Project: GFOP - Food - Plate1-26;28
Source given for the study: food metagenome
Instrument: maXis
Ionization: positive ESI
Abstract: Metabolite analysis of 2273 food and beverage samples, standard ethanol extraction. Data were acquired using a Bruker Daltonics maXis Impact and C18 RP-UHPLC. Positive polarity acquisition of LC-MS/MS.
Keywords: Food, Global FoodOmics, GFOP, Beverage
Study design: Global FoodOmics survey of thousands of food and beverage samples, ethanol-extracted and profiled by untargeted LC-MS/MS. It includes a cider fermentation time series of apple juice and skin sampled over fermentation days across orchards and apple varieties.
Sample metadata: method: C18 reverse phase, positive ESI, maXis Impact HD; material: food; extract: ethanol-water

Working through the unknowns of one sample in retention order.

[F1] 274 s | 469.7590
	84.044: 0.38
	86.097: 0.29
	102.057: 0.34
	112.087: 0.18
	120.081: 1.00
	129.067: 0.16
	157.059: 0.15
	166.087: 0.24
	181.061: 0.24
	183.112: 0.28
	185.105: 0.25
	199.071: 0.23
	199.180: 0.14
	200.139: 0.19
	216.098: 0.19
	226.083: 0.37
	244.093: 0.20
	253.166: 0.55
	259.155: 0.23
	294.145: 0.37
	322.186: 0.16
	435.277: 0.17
Small ions: 120.081 C8H10N+, 86.097 C5H12N+, 84.044 C4H6NO+. Commonly read as 120.081 (phenylalanine immonium), 86.097 (leucine or isoleucine immonium), 84.044 (glutamate or glutamine fragment), though other structures fit.

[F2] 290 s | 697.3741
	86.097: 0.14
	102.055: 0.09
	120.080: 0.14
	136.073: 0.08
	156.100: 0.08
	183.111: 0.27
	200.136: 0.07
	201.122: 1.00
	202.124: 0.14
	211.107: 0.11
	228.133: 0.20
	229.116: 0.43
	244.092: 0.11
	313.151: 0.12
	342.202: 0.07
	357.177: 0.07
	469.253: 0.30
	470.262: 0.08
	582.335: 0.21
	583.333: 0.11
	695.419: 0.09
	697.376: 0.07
Small ions: 102.055 C4H8NO2+, 86.097 C5H12N+.

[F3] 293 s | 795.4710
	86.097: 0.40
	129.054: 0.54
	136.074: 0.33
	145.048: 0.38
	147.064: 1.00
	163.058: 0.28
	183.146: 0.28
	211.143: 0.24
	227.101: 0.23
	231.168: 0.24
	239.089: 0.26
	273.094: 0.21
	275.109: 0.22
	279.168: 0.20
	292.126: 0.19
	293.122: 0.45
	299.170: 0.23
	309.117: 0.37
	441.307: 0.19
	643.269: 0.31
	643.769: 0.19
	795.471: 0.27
Small ions: 86.097 C5H12N+. Commonly read as 86.097 (leucine or isoleucine immonium), though other structures fit.
